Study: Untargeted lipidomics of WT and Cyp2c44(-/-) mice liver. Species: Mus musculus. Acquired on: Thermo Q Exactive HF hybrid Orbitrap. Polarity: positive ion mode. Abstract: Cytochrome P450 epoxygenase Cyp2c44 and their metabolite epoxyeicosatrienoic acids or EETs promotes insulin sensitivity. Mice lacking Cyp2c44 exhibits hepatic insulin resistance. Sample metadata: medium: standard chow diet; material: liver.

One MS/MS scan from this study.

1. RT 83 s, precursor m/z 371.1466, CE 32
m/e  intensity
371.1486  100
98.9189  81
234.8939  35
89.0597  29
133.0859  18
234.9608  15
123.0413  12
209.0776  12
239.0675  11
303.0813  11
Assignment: Low-mass fragments fit 89.0597 C4H9O2+. The spectrum may be mixed.
